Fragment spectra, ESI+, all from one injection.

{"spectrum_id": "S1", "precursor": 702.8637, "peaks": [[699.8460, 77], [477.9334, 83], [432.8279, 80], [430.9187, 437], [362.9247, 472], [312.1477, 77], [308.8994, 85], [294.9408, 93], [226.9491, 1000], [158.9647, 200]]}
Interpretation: Likely salt cluster ion: C10H6O16F6Na9+. Estimated probability 0.91. Retention time: 7.5 min.

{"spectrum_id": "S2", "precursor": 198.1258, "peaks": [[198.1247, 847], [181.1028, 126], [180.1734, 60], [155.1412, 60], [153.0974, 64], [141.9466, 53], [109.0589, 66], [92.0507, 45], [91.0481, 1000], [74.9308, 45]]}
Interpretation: Composition C14H16N+; not identified further. A better scan would help confirm this. Some main peaks are unassigned, so the spectrum may be mixed. Retention time: 7.5 min.

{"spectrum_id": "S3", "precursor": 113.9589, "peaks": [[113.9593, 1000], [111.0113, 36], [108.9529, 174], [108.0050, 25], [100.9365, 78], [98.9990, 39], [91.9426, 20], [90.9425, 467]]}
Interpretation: Likely inorganic or metal-containing ion. A better scan would help confirm this. Estimated probability 0.74. Retention time: 7.5 min.

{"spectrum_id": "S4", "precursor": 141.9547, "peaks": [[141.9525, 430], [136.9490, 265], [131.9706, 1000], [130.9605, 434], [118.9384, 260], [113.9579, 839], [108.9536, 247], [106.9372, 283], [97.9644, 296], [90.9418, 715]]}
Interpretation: Likely inorganic or metal-containing ion. Estimated probability 0.80. Retention time: 7.5 min.

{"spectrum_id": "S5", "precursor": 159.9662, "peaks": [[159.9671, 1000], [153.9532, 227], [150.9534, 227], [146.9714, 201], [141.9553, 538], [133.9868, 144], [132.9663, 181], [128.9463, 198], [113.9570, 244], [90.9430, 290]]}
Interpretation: Likely inorganic or metal-containing ion. A better scan would help confirm this. Estimated probability 0.77. Retention time: 7.6 min.

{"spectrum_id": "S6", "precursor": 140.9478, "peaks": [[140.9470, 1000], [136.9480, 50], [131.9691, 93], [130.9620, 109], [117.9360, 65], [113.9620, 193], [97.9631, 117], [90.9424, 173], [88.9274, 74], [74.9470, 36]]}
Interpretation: Likely inorganic or metal-containing ion. A better scan would help confirm this. Estimated probability 0.78. Retention time: 7.6 min.

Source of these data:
Species: Homo sapiens
MS platform: maXis
Study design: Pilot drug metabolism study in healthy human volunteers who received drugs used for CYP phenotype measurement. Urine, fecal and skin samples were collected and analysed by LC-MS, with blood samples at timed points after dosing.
Clinical group: healthy
Material: feces
Data set: DrugMetabolism
Keywords: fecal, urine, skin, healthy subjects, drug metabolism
